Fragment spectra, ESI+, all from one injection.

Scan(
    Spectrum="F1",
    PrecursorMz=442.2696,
    peaks=[(70.0655, 54, "C4H8N+"), (86.0964, 102, "C5H12N+"), (133.0621, 43, "C4H9N2O3+"), (147.0779, 103, "C5H11N2O3+"), (173.1306, 89, "C13H17+"), (185.1647, 83, "C10H21N2O+"), (213.0891, 189), (227.1010, 41), (230.1148, 999), (231.1152, 77), (244.1286, 352, "C10H18N3O4+"), (245.1311, 31)]
)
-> C20H36N5O6+; most likely C20H35N5O6 as [M+H]+. No structure assigned. Estimated probability 0.86. Observed at 1.9 min.
Possible structures for C20H35N5O6 [M+H]+ (probability): CCC(C)C(N)C(=O)NC(C(=O)N1CCCC1C(=O)NC(CC(N)=O)C(=O)O)C(C)C (in silico), p=0.06; CC(C)CC(N)C(=O)NC(C(=O)N1CCCC1C(=O)NC(CC(N)=O)C(=O)O)C(C)C (in silico), p=0.04; none of these, p=0.90

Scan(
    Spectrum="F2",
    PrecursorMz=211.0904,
    peaks=[(110.0731, 49), (168.0695, 985), (169.0713, 155), (181.0797, 36), (182.0903, 40), (183.0930, 346, "C12H11N2+ loss of CO"), (184.0935, 63), (192.0681, 39), (193.0729, 30), (196.0633, 447), (197.0633, 59), (211.0875, 999, "precursor")]
)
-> [M+H]+ of C13H10N2O, probably Pyocyanin, C[n+]1c2ccccc2nc2c([O-])cccc21. Class: Diazanaphthalenes. Estimated probability 0.90. Observed at 1.9 min.
Possible structures for C13H10N2O [M+H]+ (probability): Pyocyanin, C[n+]1c2ccccc2nc2c([O-])cccc21, p=0.90; none of these, p=0.10

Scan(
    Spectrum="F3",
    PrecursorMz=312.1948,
    peaks=[(70.0645, 216, "C4H8N+"), (98.9862, 59), (101.0642, 67), (110.0736, 342), (116.0744, 226), (120.0874, 59), (133.0767, 76, "C8H9N2+"), (139.0914, 57), (149.1362, 52), (151.8336, 52), (152.1086, 57, "C9H14NO+"), (156.0845, 59), (158.0934, 71, "C6H12N3O2+"), (162.0933, 74), (169.1326, 224, "C9H17N2O+"), (170.1349, 74), (171.1423, 62), (173.0906, 50, "C7H13N2O3+"), (179.0870, 78, "C14H11+"), (180.1035, 52, "C10H14NO2+"), (186.1321, 62), (197.1335, 62), (206.1108, 64), (207.1186, 67), (208.1288, 62, "C7H18N3O4+"), (209.1231, 74), (213.1251, 999, "C10H17N2O3+ loss of C5H9NO"), (214.1247, 119, "C14H16NO+ loss of CH10N2O3"), (215.1197, 52, "C13H15N2O+ loss of C2H11NO3"), (216.0556, 59), (222.0836, 45), (223.1487, 71), (235.1170, 147), (252.0593, 88), (303.1046, 90)]
)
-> Likely Val-pro-pro, CC(C)C(N)C(=O)N1CCCC1C(=O)N1CCCC1C(=O)O or a close isomer (C15H25N3O4, [M+H]+). Estimated probability 0.79. Observed at 1.9 min.
Possible structures for C15H25N3O4 [M+H]+ (probability): Val-pro-pro, CC(C)C(N)C(=O)N1CCCC1C(=O)N1CCCC1C(=O)O, p=0.79; none of these, p=0.21

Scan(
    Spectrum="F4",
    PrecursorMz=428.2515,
    peaks=[(70.0276, 38), (70.0666, 80, "C4H8N+"), (84.0777, 41), (86.0967, 46, "C5H12N+"), (87.0787, 30), (110.0696, 39), (116.0639, 30), (120.0801, 35), (126.0620, 34), (130.0497, 157, "C5H8NO3+"), (131.0553, 34), (147.0779, 249, "C5H11N2O3+"), (148.0797, 33), (157.1393, 137), (183.1659, 42), (194.1118, 51, "C6H16N3O4+"), (197.1313, 42, "C15H17+"), (200.0890, 34), (204.0848, 54), (213.0870, 44, "C9H13N2O4+"), (215.9716, 52), (217.1235, 84, "C14H17O2+"), (227.1019, 227, "C10H15N2O4+"), (230.1150, 37), (231.1256, 48, "C12H15N4O+"), (234.1352, 33), (239.1158, 47, "C10H15N4O3+"), (244.1315, 999, "C10H18N3O4+"), (245.1286, 119), (250.1206, 52), (254.1486, 38), (268.1659, 34), (297.6921, 37), (314.1730, 239, "C14H24N3O5+"), (315.1740, 80), (363.1894, 33)]
)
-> C19H34N5O6+; most likely C19H33N5O6 as [M+H]+. No structure assigned. A better scan would help confirm this. Estimated probability 0.91. Observed at 2.0 min.
Possible structures for C19H33N5O6 [M+H]+ (probability): CCC(C)C(NC(=O)C(C)N)C(=O)N1CCCC1C(=O)NC(CCC(N)=O)C(=O)O (in silico), p=0.12; CC(C)CC(NC(=O)C(C)N)C(=O)N1CCCC1C(=O)NC(CCC(N)=O)C(=O)O (in silico), p=0.08; none of these, p=0.80

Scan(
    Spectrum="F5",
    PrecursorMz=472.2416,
    peaks=[(84.0464, 131), (88.0389, 63, "C3H6NO2+"), (102.0563, 200, "C4H8NO2+"), (136.0937, 77), (148.0797, 61), (180.1136, 459, "C9H14N3O+"), (181.0958, 999), (182.0937, 263), (183.1126, 275, "C9H15N2O2+"), (186.1672, 73), (190.0924, 81, "C5H12N5O3+"), (198.1194, 75), (199.1056, 184), (202.0774, 71), (208.1109, 856, "C15H14N+"), (209.0992, 279), (210.1072, 77, "C6H16N3O5+"), (216.1028, 79, "C13H14NO2+"), (221.1257, 91, "C7H17N4O4+"), (226.1200, 190), (227.1002, 307), (229.1166, 324), (243.1241, 73), (244.1333, 97, "C15H18NO2+"), (245.1258, 83), (285.1689, 81), (295.1681, 63), (338.1360, 222, "C15H20N3O6+"), (339.1370, 71), (344.1830, 107, "C15H26N3O6+"), (355.1607, 479, "C15H23N4O6+"), (356.1757, 67), (357.2316, 75), (454.2301, 398, "C20H32N5O7+ loss of H2O"), (455.2324, 121), (456.2330, 63)]
)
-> Tentative composition C20H34N5O8+. A better scan would help confirm this. Estimated probability 0.85. Observed at 2.0 min.

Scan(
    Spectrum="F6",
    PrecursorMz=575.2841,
    peaks=[(70.0662, 248, "C4H8N+"), (119.9619, 101), (120.0853, 144), (121.0884, 126), (126.0691, 98), (155.0788, 107), (185.0557, 98), (188.1115, 116), (195.1113, 104), (198.1236, 144, "C9H16N3O2+"), (199.0805, 92), (211.1376, 98, "C6H19N4O4+"), (213.1123, 153), (215.1431, 92, "C15H19O+"), (216.1147, 135), (217.1317, 616), (218.1439, 175), (226.1213, 423, "C15H16NO+"), (227.1210, 123, "C7H19N2O6+"), (233.1235, 169, "C8H17N4O4+"), (234.1091, 215, "C8H16N3O5+"), (245.1288, 788, "C14H17N2O2+"), (246.1347, 159), (266.1552, 101, "C18H20NO+"), (272.1421, 95), (280.1219, 101), (293.2003, 110), (295.1743, 92), (314.1400, 199), (316.1591, 239), (320.0355, 104), (323.1699, 126), (331.1605, 567), (410.1939, 98), (428.2108, 999), (429.2166, 273)]
)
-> [M+H]+ of C27H38N6O8; a weak lead is NC(=O)CCC(NC(=O)C1CCCN1C(=O)C1CCCN1C(=O)C(N)Cc1ccccc1)C(=O)NC(CO)C(=O)O or something close to it. A better scan would help confirm this. Estimated probability 0.67. Observed at 2.0 min.
Possible structures for C27H38N6O8 [M+H]+ (probability): NC(=O)CCC(NC(=O)C1CCCN1C(=O)C1CCCN1C(=O)C(N)Cc1ccccc1)C(=O)NC(CO)C(=O)O, p=0.67; none of these, p=0.33

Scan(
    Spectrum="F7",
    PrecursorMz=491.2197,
    peaks=[(88.0388, 77, "C3H6NO2+"), (101.0213, 41), (120.0830, 64, "C5H14NS+"), (129.1032, 40), (130.0703, 45, "C6H12NS+"), (136.0424, 70, "C4H10NO2S+"), (147.0692, 85, "C4H11N4S+"), (153.0771, 51), (154.0515, 94), (157.0651, 40), (166.0585, 55), (171.0780, 132, "C7H11N2O3+"), (176.0353, 86, "C9H6NO3+"), (181.0974, 66, "C9H13N2O2+"), (182.0452, 702, "C8H8NO4+"), (183.0392, 46, "C7H7N2O4+"), (183.1494, 149, "C10H19N2O+"), (184.1549, 64), (199.0719, 82, "C8H11N2O4+"), (217.1305, 92, "C8H17N4O3+"), (218.1406, 50, "C10H20NO4+"), (221.0652, 41), (229.1546, 999, "C11H21N2O3+"), (230.1612, 102), (244.1280, 368, "C10H18N3O4+"), (245.1295, 106), (246.0401, 63), (246.1403, 56), (261.1202, 57), (263.0721, 175), (279.0996, 45), (312.1822, 63), (341.1778, 164), (342.1842, 69), (392.1813, 59), (427.2254, 54)]
)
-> Tentative composition C20H35N4O8S+. Estimated probability 0.64. Observed at 2.0 min.

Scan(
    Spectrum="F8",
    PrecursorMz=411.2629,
    peaks=[(70.0649, 92, "C4H8N+"), (72.0807, 30), (116.0718, 130, "C5H10NO2+"), (171.1509, 102, "C9H19N2O+"), (213.1247, 999, "C10H17N2O3+"), (214.1253, 80)]
)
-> Likely CC(C)C(N)C(=O)NC(C(=O)N1CCCC1C(=O)N1CCCC1C(=O)O)C(C)C or a close isomer (C20H34N4O5, [M+H]+). Class: Polypeptides. Estimated probability 0.76. Observed at 2.0 min.
Possible structures for C20H34N4O5 [M+H]+ (probability): CC(C)C(N)C(=O)NC(C(=O)N1CCCC1C(=O)N1CCCC1C(=O)O)C(C)C, p=0.76; none of these, p=0.24

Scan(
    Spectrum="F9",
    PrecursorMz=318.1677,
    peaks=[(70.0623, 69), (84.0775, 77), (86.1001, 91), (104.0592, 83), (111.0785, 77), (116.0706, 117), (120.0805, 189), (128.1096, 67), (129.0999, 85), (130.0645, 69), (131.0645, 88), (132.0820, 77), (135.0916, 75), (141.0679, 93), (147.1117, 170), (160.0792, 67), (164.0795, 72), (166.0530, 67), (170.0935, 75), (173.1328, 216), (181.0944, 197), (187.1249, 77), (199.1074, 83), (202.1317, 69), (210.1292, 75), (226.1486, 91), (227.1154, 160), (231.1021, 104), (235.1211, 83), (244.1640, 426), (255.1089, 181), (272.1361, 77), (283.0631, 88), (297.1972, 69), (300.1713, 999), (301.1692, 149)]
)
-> Tentative composition C18H24NO4+. A better scan would help confirm this. Much of the strong signal is not assigned to this ion. Observed at 2.1 min.

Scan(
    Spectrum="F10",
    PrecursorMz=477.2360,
    peaks=[(98.0248, 57, "C4H4NO2+"), (110.0716, 56, "C5H8N3+"), (111.0584, 61), (120.0805, 72, "C8H10N+"), (136.0787, 56, "C5H14NOS+"), (141.0603, 100), (148.0641, 65), (150.0544, 165, "C8H8NO2+"), (151.0633, 471), (152.0694, 228), (157.0969, 206, "C7H13N2O2+"), (159.1049, 65), (167.0812, 102, "C8H11N2O2+"), (183.1126, 107, "C9H15N2O2+"), (185.1001, 83, "C10H17OS+"), (188.0365, 56, "C7H10NO3S+"), (203.1024, 87, "C8H15N2O4+"), (214.0541, 497, "C9H12NO3S+"), (215.1386, 57, "C10H19N2O3+"), (216.0745, 57), (217.1081, 158), (229.1547, 999, "C11H21N2O3+"), (230.1503, 152, "C10H20N3O3+"), (233.1316, 56), (243.0743, 59), (248.1285, 100), (249.0943, 98), (263.0695, 61, "C9H15N2O5S+"), (266.1447, 59), (318.1795, 57, "C17H24N3O3+"), (328.1707, 78, "C15H26N3O3S+"), (359.1918, 70), (378.1212, 289), (401.0157, 93), (414.2140, 57), (461.2067, 67, "C19H33N4O7S+ loss of CH4")]
)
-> C20H37N4O7S+; most likely C20H36N4O7S as [M+H]+. No structure assigned. A better scan would help confirm this. Estimated probability 0.77. Observed at 2.1 min.

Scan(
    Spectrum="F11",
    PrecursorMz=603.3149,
    peaks=[(70.0626, 35), (84.0426, 34), (102.0599, 43), (130.0503, 75, "C5H8NO3+"), (136.0779, 109), (147.0811, 120, "C10H11O+"), (148.0564, 35), (169.1331, 83, "C9H17N2O+"), (197.1263, 171), (215.1401, 87, "C10H19N2O3+"), (217.0850, 83), (226.1259, 39), (227.1011, 70), (229.1362, 39), (233.1274, 121, "C13H17N2O2+"), (244.1290, 999, "C10H18N3O4+"), (245.1281, 247, "C14H17N2O2+"), (261.1273, 102, "C19H17O+"), (289.1651, 38), (293.1129, 39), (320.1950, 44), (326.1669, 58), (327.1714, 40), (329.1066, 35), (346.1099, 36), (355.2000, 34), (357.2085, 34), (358.1696, 49, "C14H24N5O6+"), (360.1930, 80), (366.1820, 40), (395.9265, 54), (407.1870, 134), (408.2003, 76), (467.2078, 36), (504.2493, 39), (505.2422, 39)]
)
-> Likely CC(C)C(N)C(=O)N1CCCC1C(=O)NC(Cc1ccc(O)cc1)C(=O)N1CCCC1C(=O)NC(CCC(N)=O)C(=O)O or a close isomer (C29H42N6O8, [M+H]+). Estimated probability 0.74. Observed at 2.1 min.
Possible structures for C29H42N6O8 [M+H]+ (probability): CC(C)C(N)C(=O)N1CCCC1C(=O)NC(Cc1ccc(O)cc1)C(=O)N1CCCC1C(=O)NC(CCC(N)=O)C(=O)O, p=0.74; none of these, p=0.26

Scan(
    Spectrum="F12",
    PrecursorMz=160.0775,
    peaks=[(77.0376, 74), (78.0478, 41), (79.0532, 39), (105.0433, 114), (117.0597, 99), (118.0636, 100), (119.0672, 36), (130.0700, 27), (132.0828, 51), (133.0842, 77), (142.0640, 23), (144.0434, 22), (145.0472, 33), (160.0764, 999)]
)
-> C10H10NO+; most likely C10H9NO as [M+H]+. No structure assigned. Observed at 2.1 min.

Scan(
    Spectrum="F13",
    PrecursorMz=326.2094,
    peaks=[(70.0654, 519, "C4H8N+"), (86.0962, 281, "C5H12N+"), (99.0243, 94), (100.0162, 88), (112.1153, 119), (116.0749, 340), (126.0477, 99), (146.0314, 179), (149.0506, 99), (155.1184, 168, "C8H15N2O+"), (156.1043, 97), (165.1295, 105), (172.0446, 364), (180.1108, 188), (181.0977, 295, "C9H13N2O2+"), (183.1482, 999, "C10H19N2O+"), (184.1514, 149), (185.1526, 152), (190.0335, 323), (207.0929, 135), (208.1095, 643), (209.1057, 124, "C14H13N2+"), (211.1455, 257, "C11H19N2O2+"), (213.1228, 516, "C10H17N2O3+"), (215.1444, 240, "C15H19O+"), (226.1197, 141, "C10H16N3O3+"), (227.0984, 124), (229.1526, 417, "C11H21N2O3+ loss of C5H7NO"), (257.0934, 110), (276.1739, 204, "C15H22N3O2+ loss of CH6O2"), (277.1639, 116), (282.1415, 110, "C13H20N3O4+ loss of C3H8"), (286.1274, 97), (321.1917, 102), (322.1795, 243), (324.0614, 94)]
)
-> Tentative composition C16H28N3O4+. Estimated probability 0.58. Observed at 2.2 min.
Possible structures for C16H27N3O4 [M+H]+ (probability): Ile-Pro-Pro, CCC(C)C(N)C(=O)N1CCCC1C(=O)N1CCCC1C(=O)O, p=0.32; Leu-Pro-Pro, CC(C)CC(N)C(=O)N1CCCC1C(=O)N1CCCC1C(=O)O, p=0.11; Pro-Ile-Pro, CCC(C)C(NC(=O)C1CCCN1)C(=O)N1CCCC1C(=O)O, p=0.05; Pro-Leu-Pro, CC(C)CC(NC(=O)C1CCCN1)C(=O)N1CCCC1C(=O)O, p=0.04; none of these, p=0.48

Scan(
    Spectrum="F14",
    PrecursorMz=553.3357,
    peaks=[(70.0655, 60, "C4H8N+"), (86.0941, 37), (147.0777, 143, "C5H11N2O3+"), (169.1323, 35), (183.1490, 109, "C10H19N2O+"), (197.1295, 39), (211.1442, 257, "C11H19N2O2+"), (212.1066, 83, "C14H14NO+"), (227.1025, 74), (229.1534, 55, "C11H21N2O3+"), (244.1310, 999), (245.1299, 98), (292.2064, 32), (327.1592, 32), (553.3295, 35, "precursor")]
)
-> [M+H]+ of C26H44N6O7; a weak lead is CC(C)CC(N)C(=O)N1CCCC1C(=O)NC(C(=O)N1CCCC1C(=O)NC(CCC(N)=O)C(=O)O)C(C)C or something close to it. Estimated probability 0.52. Observed at 2.2 min.
Possible structures for C26H44N6O7 [M+H]+ (probability): CC(C)CC(N)C(=O)N1CCCC1C(=O)NC(C(=O)N1CCCC1C(=O)NC(CCC(N)=O)C(=O)O)C(C)C, p=0.52; CCC(C)C(N)C(=O)N1CCCC1C(=O)NC(C(=O)N1CCCC1C(=O)NC(CCC(N)=O)C(=O)O)C(C)C (in silico), p=0.07; none of these, p=0.41

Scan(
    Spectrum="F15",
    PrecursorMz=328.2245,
    peaks=[(68.0523, 75), (70.0669, 197, "C4H8N+"), (72.0832, 143), (84.0526, 96), (86.0945, 150, "C5H12N+"), (98.0665, 93), (116.0700, 223, "C5H10NO2+"), (128.0735, 91), (137.0693, 104, "C7H9N2O+"), (144.0510, 70), (146.0237, 86), (147.0344, 67), (160.0952, 86, "C7H14NO3+"), (169.1456, 67), (172.0442, 96), (173.0488, 75), (181.0972, 145, "C9H13N2O2+"), (183.1470, 262, "C10H19N2O+"), (184.1116, 83, "C13H14N+"), (191.0424, 67), (192.0804, 99), (198.1372, 75), (202.0319, 91), (208.1126, 80), (211.1341, 109, "C12H19O3+"), (213.1255, 298), (215.1395, 999, "C10H19N2O3+"), (217.1266, 96), (229.1554, 965, "C11H21N2O3+ loss of C5H9NO"), (230.1630, 205), (231.1698, 73, "C11H23N2O3+ loss of C5H7NO"), (238.1113, 70), (251.1395, 75, "C13H19N2O3+ loss of C3H11NO"), (265.1577, 78, "C14H21N2O3+ loss of C2H9NO"), (321.1993, 96), (323.1710, 132)]
)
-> Tentative composition C16H30N3O4+. Estimated probability 0.56. Observed at 2.2 min.
Possible structures for C16H29N3O4 [M+H]+ (probability): Ile-Pro-Val, CCC(C)C(N)C(=O)N1CCCC1C(=O)NC(C(=O)O)C(C)C, p=0.18; CCC(C)C(NC(=O)C1CCCN1C(=O)C(N)C(C)C)C(=O)O, p=0.10; Diprotin B, CC(C)CC(NC(=O)C1CCCN1C(=O)C(N)C(C)C)C(=O)O, p=0.05; none of these, p=0.67

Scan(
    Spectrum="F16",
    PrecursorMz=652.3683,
    peaks=[(86.0941, 45), (181.0947, 73), (198.1282, 37), (203.0660, 41), (207.1042, 41), (208.1080, 155, "C10H14N3O2+"), (211.1413, 91, "C6H19N4O4+"), (214.1351, 52, "C13H16N3+"), (217.1204, 324), (226.1206, 165), (229.1165, 36), (251.1092, 35), (252.1708, 35), (254.0975, 36), (263.0789, 38), (268.1552, 36), (276.1677, 99), (277.1746, 37), (296.1580, 49), (303.1491, 37), (314.1736, 999), (315.1819, 197), (316.1815, 49), (321.1934, 44), (322.1803, 175), (323.1799, 87), (339.2037, 260), (361.1997, 38), (387.6880, 47), (391.2363, 37), (392.2318, 41), (427.2420, 62), (436.2522, 61), (605.2761, 36), (634.3552, 177, "C30H48N7O8+ loss of H2O"), (635.3649, 44)]
)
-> C30H50N7O9+; most likely C30H49N7O9 as [M+H]+. No structure assigned. Class: Polypeptides. Estimated probability 0.87. Observed at 2.2 min.
Possible structures for C30H49N7O9 [M+H]+ (probability): CC(C)CC(NC(=O)C1CCCN1C(=O)C(N)CCC(N)=O)C(=O)N1CCCC1C(=O)N1CCCC1C(=O)NC(C(=O)O)C(C)O (in silico), p=0.13; none of these, p=0.87

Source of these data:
Source: Pseudomonas aeruginosa
Mass spectrometer: microTOF LC
Study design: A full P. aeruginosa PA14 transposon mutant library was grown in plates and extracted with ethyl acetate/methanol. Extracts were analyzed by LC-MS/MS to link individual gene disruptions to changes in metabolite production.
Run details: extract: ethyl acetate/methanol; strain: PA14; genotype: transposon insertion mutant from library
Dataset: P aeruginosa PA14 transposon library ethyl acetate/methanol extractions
Keywords: proteomics
